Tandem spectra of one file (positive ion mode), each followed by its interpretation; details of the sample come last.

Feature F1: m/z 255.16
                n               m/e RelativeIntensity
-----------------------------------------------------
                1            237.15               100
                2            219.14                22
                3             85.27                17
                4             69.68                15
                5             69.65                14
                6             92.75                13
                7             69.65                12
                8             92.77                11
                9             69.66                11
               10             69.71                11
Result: Ion formula probably C14H23O4+. Another ion of the same compound would help confirm this. It comes off at 515 s.

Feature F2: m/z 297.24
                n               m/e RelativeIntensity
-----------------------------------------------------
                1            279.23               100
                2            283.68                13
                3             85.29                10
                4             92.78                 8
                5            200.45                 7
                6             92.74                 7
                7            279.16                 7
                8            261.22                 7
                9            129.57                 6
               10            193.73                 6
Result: C18H33O3+; most likely C18H32O3 as [M+H]+. No structure assigned. This scan alone may not settle the call. (p = 0.80). It comes off at 545 s.

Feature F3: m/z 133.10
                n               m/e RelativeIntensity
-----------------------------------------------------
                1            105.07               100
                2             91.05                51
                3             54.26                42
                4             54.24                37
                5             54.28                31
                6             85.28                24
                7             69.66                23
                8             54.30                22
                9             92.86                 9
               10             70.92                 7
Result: Ion formula probably C10H13+. This spectrum alone may not be enough to confirm it. It comes off at 535 s.

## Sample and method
Source: Homo sapiens
Instrument: LTQ Orbitrap
Material: urine
Treatment: blueberry (Vaccinium corymbosum) supplement
Time: 24 h
Method: positive ionization, DDA, LTQ Orbitrap
Study: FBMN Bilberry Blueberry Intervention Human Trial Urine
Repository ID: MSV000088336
